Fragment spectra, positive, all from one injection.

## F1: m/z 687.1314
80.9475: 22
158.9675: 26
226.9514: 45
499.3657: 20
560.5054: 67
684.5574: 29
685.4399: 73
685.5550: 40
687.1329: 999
Reads as inorganic or metal-containing ion. A better scan would help confirm this. Elutes at 631 s.

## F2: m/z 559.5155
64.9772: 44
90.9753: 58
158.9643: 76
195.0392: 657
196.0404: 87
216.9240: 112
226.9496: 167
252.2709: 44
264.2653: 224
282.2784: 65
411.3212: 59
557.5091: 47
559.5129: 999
Reads as inorganic or metal-containing ion. A better scan would help confirm this. Elutes at 633 s.

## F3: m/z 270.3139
82.9448: 49
85.1049: 33
148.0917: 40
176.1437: 27
186.2204: 381 C12H28N+ (C6H12 lost)
254.2488: 55
270.3144: 999 C18H40N+ precursor
Best ion formula, uncertain: C18H40N+. Likely class: Organonitrogen compounds. A better scan would help confirm this. Elutes at 642 s.

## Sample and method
Organism or sample type: Homo sapiens
Mass spectrometer: maXis
Preparation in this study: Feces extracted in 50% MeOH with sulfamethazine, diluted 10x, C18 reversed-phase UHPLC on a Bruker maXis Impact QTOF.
Run details: material: feces; method: C18 RP-UHPLC, Bruker maXis Impact; treatment: no buffer; clinical group: HIV infection with opioid and methamphetamine addiction; extract: 50% methanol
Study: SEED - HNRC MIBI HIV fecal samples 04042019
